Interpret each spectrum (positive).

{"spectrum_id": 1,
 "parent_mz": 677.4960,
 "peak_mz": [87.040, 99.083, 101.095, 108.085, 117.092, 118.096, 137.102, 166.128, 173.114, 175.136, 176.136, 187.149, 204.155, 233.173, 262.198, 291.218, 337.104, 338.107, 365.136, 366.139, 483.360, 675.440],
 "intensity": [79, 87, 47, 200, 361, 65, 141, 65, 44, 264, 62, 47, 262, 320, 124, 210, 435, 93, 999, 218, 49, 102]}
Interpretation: Best ion formula, uncertain: C40H69O8+. A better scan would help confirm this. RT 483 s.

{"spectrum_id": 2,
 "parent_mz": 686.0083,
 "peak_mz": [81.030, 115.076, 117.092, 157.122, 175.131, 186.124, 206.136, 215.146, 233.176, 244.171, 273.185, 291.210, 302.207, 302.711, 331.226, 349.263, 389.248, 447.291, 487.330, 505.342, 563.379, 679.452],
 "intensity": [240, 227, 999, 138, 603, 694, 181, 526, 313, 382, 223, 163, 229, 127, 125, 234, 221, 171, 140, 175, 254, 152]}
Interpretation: By mass alone: 117.092 C6H13O2+, 115.076 C6H11O2+. RT 483 s.

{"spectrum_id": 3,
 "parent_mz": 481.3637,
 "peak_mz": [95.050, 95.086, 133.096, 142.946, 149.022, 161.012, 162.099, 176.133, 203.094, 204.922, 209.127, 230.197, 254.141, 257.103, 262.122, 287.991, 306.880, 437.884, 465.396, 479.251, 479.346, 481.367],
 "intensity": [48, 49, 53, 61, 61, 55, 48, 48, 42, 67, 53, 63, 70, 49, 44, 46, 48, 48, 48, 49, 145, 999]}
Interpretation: By mass alone: 95.086 C7H11+. RT 484 s.

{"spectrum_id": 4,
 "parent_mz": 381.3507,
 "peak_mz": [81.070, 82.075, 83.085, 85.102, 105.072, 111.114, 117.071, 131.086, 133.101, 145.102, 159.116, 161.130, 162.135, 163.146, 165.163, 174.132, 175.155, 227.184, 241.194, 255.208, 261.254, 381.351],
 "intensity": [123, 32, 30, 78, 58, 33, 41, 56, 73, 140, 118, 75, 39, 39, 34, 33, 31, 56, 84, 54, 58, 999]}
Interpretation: Best ion formula, uncertain: C28H45+. RT 486 s.

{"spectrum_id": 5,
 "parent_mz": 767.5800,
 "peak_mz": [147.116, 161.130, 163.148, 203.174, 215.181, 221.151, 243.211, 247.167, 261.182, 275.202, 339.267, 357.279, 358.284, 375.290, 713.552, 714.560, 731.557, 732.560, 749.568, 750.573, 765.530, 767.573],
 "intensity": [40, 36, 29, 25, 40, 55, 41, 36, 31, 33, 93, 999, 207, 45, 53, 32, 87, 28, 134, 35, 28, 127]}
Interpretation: Tentatively CC(CCC(=O)OC(=O)CCC(C)C1CCC2C3C(O)CC4CC(O)CCC4(C)C3CCC12C)C1CCC2C3C(O)CC4CC(O)CCC4(C)C3CCC12C or a related isomer (C48H78O7, [M+H]+). Likely class: Steroids and steroid derivatives. A better scan would help confirm this. Confidence 0.68. RT 486 s.
Peaks: 243.211 C18H27+; 357.279 C24H37O2+; 375.290 C24H39O3+; 713.552 C48H73O4+ (3 H2O lost); 767.573 precursor

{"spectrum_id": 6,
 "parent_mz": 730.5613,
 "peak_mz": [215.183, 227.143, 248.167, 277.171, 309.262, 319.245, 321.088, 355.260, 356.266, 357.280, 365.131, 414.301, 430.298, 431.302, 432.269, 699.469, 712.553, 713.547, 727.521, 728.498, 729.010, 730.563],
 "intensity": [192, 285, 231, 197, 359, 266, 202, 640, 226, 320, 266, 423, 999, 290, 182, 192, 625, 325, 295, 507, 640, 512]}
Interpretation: Best ion formula, uncertain: C44H76NO7+. A better scan would help confirm this. RT 486 s.

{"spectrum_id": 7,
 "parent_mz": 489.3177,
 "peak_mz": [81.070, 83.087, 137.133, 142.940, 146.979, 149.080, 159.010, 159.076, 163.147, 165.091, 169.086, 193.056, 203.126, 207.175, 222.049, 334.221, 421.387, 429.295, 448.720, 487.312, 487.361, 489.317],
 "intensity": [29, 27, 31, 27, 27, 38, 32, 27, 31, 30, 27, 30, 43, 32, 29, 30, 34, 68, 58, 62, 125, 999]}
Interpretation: By mass alone: 159.076 C6H11N2O3+, 137.133 C10H17+, 81.070 C6H9+. RT 488 s.

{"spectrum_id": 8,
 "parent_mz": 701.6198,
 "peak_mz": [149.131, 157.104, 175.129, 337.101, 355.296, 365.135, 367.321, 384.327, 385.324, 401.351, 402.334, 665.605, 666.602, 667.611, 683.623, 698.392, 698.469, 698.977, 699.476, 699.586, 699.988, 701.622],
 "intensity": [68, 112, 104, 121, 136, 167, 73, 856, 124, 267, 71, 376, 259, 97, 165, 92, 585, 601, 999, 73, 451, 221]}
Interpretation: Ion formula C44H81N2O4+; adduct and structure open. A better scan would help confirm this. RT 490 s.

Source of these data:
Organism or sample type: Homo sapiens
Acquired on: maXis
Sample: material: feces
Dataset: Danone fermentation study
